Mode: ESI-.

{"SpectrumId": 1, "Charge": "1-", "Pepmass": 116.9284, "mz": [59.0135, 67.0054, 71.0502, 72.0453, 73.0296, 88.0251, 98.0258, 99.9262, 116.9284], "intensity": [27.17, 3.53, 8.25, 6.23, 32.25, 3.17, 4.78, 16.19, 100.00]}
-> Formula: undetermined. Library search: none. RT 0.8 min. CE 40.

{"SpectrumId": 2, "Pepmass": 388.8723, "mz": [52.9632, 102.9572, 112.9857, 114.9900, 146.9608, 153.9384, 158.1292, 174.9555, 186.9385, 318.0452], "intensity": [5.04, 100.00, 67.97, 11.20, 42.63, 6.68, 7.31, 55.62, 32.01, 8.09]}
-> Likely inorganic or metal-containing ion. Estimated probability 0.65. RT 0.8 min. CE 40.

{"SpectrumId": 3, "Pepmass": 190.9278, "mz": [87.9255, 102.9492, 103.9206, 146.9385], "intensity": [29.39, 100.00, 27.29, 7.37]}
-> Likely inorganic or metal-containing ion. Estimated probability 0.80. RT 0.8 min. CE 40.

{"SpectrumId": 4, "Pepmass": 180.9725, "mz": [92.9941, 112.9858, 136.9833], "intensity": [17.87, 100.00, 26.42], "ann": ["", "C2F3O2- (loss of CHNaO2)", "C2HF3NaO2- (loss of CO2)"]}
-> Likely Trifluoroacetic acid, O=C(O)C(F)(F)F (C2HF3O2, [M-H+HCOONa]-). This ion alone may not settle the call. Estimated probability 0.76. RT 0.8 min. CE 40.

{"SpectrumId": 5, "Pepmass": 112.9856, "mz": [68.9955, 84.9908, 112.9857], "intensity": [100.00, 45.68, 16.94], "ann": ["CF3- (loss of CO2)", "CF3O- (loss of CO)", "C2F3O2- (precursor)"]}
-> [M-H]- of C2HF3O2; a weak lead is Trifluoroacetic acid, O=C(O)C(F)(F)F or something close to it. Estimated probability 0.52. RT 0.8 min. CE 40.
Candidates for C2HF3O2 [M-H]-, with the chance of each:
- Trifluoroacetic acid, O=C(O)C(F)(F)F: 0.48
- none of these: 0.52

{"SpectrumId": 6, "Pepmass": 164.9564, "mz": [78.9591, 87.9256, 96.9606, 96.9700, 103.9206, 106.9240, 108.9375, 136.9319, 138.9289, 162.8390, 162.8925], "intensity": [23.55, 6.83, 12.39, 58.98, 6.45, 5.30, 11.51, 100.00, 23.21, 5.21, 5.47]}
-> Likely inorganic or metal-containing ion. Estimated probability 0.80. The spectrum may be mixed. RT 0.7 min. CE 40.

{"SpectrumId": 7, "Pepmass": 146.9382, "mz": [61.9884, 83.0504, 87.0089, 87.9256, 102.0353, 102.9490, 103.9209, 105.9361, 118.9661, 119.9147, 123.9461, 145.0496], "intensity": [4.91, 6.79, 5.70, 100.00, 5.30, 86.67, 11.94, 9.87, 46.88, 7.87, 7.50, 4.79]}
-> Likely inorganic or metal-containing ion. Estimated probability 0.80. RT 0.8 min. CE 40.

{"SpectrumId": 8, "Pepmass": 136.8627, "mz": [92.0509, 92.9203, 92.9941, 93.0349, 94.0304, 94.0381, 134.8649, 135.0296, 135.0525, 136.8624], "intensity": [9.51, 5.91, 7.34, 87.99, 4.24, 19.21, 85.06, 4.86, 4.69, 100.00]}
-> Likely inorganic or metal-containing ion. A better scan would help confirm this. Estimated probability 0.78. The spectrum may be mixed. RT 0.8 min. CE 40.

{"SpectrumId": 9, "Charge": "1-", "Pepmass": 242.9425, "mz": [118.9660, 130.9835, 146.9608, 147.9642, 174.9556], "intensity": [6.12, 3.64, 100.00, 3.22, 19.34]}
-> Likely inorganic or metal-containing ion. A better scan would help confirm this. Estimated probability 0.78. RT 0.8 min. CE 40.

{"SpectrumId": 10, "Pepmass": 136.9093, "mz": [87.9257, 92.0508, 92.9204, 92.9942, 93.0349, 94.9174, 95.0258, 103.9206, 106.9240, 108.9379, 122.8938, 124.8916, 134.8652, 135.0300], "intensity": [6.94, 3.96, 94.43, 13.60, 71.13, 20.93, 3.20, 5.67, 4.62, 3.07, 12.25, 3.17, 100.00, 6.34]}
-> Likely inorganic or metal-containing ion. Estimated probability 0.80. The spectrum may be mixed. RT 0.7 min. CE 40.

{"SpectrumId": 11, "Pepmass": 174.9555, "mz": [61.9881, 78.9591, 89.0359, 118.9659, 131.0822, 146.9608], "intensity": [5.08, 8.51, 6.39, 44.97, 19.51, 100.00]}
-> Likely inorganic or metal-containing ion. Estimated probability 0.80. RT 1.0 min. CE 40.

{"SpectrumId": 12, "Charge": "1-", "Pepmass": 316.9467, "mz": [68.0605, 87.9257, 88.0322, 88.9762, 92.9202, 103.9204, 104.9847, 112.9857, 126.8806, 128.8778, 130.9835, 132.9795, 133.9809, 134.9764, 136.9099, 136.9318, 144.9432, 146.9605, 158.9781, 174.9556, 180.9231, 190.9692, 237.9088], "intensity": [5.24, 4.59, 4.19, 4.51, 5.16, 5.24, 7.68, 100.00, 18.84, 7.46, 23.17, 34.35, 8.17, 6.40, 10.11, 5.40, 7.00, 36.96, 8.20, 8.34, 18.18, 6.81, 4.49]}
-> Likely inorganic or metal-containing ion. Estimated probability 0.65. RT 0.7 min. CE 40.

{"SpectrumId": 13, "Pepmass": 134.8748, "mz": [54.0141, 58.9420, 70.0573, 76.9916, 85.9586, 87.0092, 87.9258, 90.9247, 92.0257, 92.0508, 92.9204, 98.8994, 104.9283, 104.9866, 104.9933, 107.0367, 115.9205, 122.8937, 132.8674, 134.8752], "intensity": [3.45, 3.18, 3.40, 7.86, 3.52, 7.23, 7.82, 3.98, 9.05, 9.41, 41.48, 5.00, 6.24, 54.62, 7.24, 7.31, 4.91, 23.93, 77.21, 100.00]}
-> Likely inorganic or metal-containing ion. Estimated probability 0.65. RT 0.7 min. CE 40.

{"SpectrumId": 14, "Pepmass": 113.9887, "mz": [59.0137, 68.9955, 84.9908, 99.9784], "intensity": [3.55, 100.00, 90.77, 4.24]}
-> Likely Trifluoroacetic acid, O=C(O)C(F)(F)F (C2HF3O2, [M-H]-). The selected precursor is its M+1 isotope peak. Estimated probability 0.71. RT 0.8 min. CE 40.

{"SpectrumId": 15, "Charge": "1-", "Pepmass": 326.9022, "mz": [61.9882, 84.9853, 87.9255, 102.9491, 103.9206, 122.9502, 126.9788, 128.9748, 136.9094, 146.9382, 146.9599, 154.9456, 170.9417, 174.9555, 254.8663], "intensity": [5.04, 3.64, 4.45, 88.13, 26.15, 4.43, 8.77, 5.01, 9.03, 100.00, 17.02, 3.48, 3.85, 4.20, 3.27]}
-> Likely inorganic or metal-containing ion. Estimated probability 0.80. RT 0.7 min. CE 40.

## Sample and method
Species: Caenorhabditis elegans
Preparation in this study: Pooled samples resuspended in 120 uL water; HSS T3 UPLC, water/acetonitrile with 0.1% formic acid gradient; Q Exactive Orbitrap, positive and negative, 70-1000 m/z, data-dependent MS/MS.
Sample: method: negative mode; treatment: heat shock; fraction: 4.5-5 min; fractionation: fraction 4.5-5 min
Data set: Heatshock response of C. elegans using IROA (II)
